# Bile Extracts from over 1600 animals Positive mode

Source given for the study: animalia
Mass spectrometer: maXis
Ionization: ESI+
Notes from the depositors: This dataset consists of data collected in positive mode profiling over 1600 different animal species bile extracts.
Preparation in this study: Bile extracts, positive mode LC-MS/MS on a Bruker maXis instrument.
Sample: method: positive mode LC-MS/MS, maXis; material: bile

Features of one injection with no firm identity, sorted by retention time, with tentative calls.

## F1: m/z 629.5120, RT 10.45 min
345.2415 = 16, 346.2384 = 5, 347.2557 = 100, 348.2591 = 21,
349.2695 = 17 (C20H38NaO3+), 629.5123 = 25 (C38H70NaO5+ precursor)
Tentative composition C38H70NaO5+. Confidence 0.70.

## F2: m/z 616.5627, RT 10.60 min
109.1019 = 1 (C8H13+), 149.1235 = 1, 173.1300 = 1, 189.1649 = 1 (C14H21+),
246.1101 = 2, 247.0981 = 2, 251.1235 = 3, 318.2474 = 2,
329.2431 = 5, 330.2421 = 7 (C21H32NO2+), 331.2511 = 9, 332.2609 = 4 (C21H34NO2+),
333.2631 = 3, 336.3095 = 1, 579.4433 = 1, 613.5215 = 2,
614.5234 = 3, 616.5612 = 100 (C40H74NO3+ precursor)
Tentatively the lipid Cer 40:4;O2 (C40H73NO3, [M+H]+). This scan alone may not settle the call. Confidence 0.66.

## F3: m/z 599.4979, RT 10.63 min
135.1142 = 8, 210.1951 = 7, 231.0965 = 10 (C12H16NaO3+), 264.2680 = 38,
265.2708 = 23, 266.2675 = 20, 291.2305 = 9, 305.2441 = 16,
317.2417 = 79 (C19H34NaO2+), 318.2490 = 24, 329.2326 = 9, 331.2574 = 64 (C20H36NaO2+),
332.2588 = 17, 345.2618 = 11, 347.2502 = 8, 596.4841 = 7,
597.4840 = 13, 599.5012 = 100 (C37H68NaO4+ precursor)
Ion C37H68NaO4+, likely [M+Na]+ of C37H68O4; structure open. This scan alone may not settle the call. Confidence 0.84.
Chance of each structure for C37H68O4 [M+Na]+: 8-[(Z)-octadec-9-enoyl]oxynonadec-9-enoic acid, CCCCCCCCC=CCCCCCCCC(=O)OC(C=CCCCCCCCCC)CCCCCCC(=O)O, p=0.16 | methyl (Z,12R)-12-[(Z)-octadec-9-enoyl]oxyoctadec-9-enoate, CCCCCCCCC=CCCCCCCCC(=O)OC(CC=CCCCCCCCC(=O)OC)CCCCCC, p=0.07 | 9-[(9Z,12Z)-nonadeca-9,12-dienoyl]oxyoctadecanoic acid, CCCCCCC=CCC=CCCCCCCCC(=O)OC(CCCCCCCCC)CCCCCCCC(=O)O, p=0.04 | none of these, p=0.73

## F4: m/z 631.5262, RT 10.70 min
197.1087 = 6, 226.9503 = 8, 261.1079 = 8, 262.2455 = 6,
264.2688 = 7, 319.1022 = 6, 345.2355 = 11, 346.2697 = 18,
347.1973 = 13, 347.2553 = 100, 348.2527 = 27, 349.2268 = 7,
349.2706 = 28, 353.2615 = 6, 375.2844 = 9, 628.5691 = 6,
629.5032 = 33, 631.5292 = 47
Reads as inorganic or metal-containing ion. This scan alone may not settle the call. Confidence 0.73.

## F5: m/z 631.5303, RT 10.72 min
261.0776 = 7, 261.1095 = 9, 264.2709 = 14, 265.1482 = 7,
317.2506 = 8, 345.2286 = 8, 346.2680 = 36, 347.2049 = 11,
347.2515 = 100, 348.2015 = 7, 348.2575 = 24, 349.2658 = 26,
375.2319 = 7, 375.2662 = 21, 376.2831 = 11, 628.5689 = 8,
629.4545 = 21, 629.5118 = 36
Reads as inorganic or metal-containing ion. This scan alone may not settle the call. Confidence 0.76.

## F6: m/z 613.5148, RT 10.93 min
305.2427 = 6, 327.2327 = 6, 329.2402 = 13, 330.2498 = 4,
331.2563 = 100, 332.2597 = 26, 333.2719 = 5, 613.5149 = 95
Candidate ion formulas, none certain: C35H69N2O6+, score 0.11.

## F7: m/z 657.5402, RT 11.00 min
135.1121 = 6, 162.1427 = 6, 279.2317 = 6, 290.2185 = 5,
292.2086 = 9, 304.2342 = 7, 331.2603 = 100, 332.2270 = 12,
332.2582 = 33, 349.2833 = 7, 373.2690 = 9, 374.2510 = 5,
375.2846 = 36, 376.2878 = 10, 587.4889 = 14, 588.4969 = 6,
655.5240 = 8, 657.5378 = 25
Candidate ion formulas, none certain: C37H73N2O7+, score 0.17.

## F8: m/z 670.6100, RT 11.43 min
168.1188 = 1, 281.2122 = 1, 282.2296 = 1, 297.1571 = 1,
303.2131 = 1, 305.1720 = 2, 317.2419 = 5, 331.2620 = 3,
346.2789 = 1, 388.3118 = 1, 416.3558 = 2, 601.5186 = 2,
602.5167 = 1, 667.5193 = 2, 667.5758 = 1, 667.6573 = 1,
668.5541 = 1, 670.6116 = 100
Tentative composition C44H80NO3+. This scan alone may not settle the call.

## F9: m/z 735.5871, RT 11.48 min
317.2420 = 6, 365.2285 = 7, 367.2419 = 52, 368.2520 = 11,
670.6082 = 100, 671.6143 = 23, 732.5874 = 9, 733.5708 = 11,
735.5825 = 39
Tentative composition C46H80NaO5+. This scan alone may not settle the call.

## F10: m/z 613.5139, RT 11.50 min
95.0868 = 4 (C7H11+), 123.1227 = 6, 134.9976 = 4, 150.0474 = 4,
264.2712 = 10, 305.2493 = 9 (C20H33O2+), 329.2430 = 71 (C20H34NaO2+), 330.2450 = 17,
331.1797 = 4, 331.2589 = 100 (C20H36NaO2+), 332.2625 = 15, 333.1955 = 5,
333.2747 = 20 (C20H38NaO2+), 334.2823 = 6, 370.3513 = 5, 610.6243 = 5,
613.5142 = 22 (C38H70NaO4+ precursor)
Ion C38H70NaO4+, likely [M+Na]+ of C38H70O4; structure open. Confidence 0.71.
Chance of each structure for C38H70O4 [M+Na]+: 10-octadecanoyloxyicosa-11,14-dienoic acid, CCCCCC=CCC=CC(CCCCCCCCC(=O)O)OC(=O)CCCCCCCCCCCCCCCCC, p=0.15 | 12-[(11Z,14Z)-icosa-11,14-dienoyl]oxyoctadecanoic acid, CCCCCC=CCC=CCCCCCCCCCC(=O)OC(CCCCCC)CCCCCCCCCCC(=O)O, p=0.07 | 2-[(11Z,14Z)-icosa-11,14-dienoyl]oxyoctadecanoic acid, CCCCCC=CCC=CCCCCCCCCCC(=O)OC(CCCCCCCCCCCCCCCC)C(=O)O, p=0.06 | 9-[(11Z,14Z)-icosa-11,14-dienoyl]oxyoctadecanoic acid, CCCCCC=CCC=CCCCCCCCCCC(=O)OC(CCCCCCCCC)CCCCCCCC(=O)O, p=0.05 | 5-[(11Z,14Z)-icosa-11,14-dienoyl]oxyoctadecanoic acid, CCCCCC=CCC=CCCCCCCCCCC(=O)OC(CCCCCCCCCCCCC)CCCC(=O)O, p=0.04 | none of these, p=0.63

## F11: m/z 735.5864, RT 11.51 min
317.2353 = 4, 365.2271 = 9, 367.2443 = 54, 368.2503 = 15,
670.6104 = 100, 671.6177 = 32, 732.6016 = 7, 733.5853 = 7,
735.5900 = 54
Tentative composition C46H80NaO5+. This scan alone may not settle the call. Much of the strong signal is not assigned to this ion.

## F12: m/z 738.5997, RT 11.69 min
367.1941 = 6, 367.2431 = 26 (C28H31+), 368.2487 = 5, 433.3411 = 5,
459.3450 = 12 (C29H47O4+), 670.4571 = 4, 670.6128 = 100, 671.6125 = 47,
672.6023 = 9, 672.6328 = 10, 673.5940 = 7, 674.6062 = 7,
735.5776 = 16, 736.4999 = 4, 736.5899 = 19
Tentative composition C47H80NO5+. Confidence 0.50.

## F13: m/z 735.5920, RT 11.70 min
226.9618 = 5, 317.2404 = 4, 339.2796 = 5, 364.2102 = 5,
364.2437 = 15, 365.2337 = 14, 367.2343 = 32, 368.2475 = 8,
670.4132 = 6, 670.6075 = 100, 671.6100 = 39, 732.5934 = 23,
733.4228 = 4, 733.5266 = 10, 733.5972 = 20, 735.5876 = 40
Tentative composition C46H80NaO5+. This scan alone may not settle the call.

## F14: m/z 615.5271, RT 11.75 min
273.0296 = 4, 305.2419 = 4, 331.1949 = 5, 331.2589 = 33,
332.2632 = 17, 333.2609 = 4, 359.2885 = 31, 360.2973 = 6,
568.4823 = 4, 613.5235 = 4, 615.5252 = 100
Candidate ion formulas, none certain: C35H71N2O6+, score 0.27.

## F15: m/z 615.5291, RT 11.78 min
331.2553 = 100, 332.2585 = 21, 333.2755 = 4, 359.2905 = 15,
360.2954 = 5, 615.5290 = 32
Candidate ion formulas, none certain: C35H71N2O6+, score 0.31.

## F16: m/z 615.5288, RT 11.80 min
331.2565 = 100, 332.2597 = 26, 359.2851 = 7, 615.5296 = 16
Candidate ion formulas, none certain: C35H71N2O6+, score 0.36.

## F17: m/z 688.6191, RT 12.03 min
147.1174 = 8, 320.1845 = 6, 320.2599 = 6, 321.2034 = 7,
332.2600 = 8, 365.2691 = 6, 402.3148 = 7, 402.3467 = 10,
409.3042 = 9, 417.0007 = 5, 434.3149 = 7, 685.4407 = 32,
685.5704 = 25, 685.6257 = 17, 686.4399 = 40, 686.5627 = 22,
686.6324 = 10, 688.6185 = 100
Tentative composition C42H83NNaO4+. Another ion of the same compound would help confirm this. Much of the strong signal is not assigned to this ion.

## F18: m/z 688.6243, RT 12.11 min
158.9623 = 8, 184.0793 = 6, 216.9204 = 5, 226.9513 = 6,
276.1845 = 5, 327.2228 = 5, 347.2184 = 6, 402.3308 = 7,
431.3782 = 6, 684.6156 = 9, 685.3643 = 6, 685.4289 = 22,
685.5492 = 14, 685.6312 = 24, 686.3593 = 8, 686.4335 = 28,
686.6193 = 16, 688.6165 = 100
Tentative composition C42H83NNaO4+. Another ion of the same compound would help confirm this.
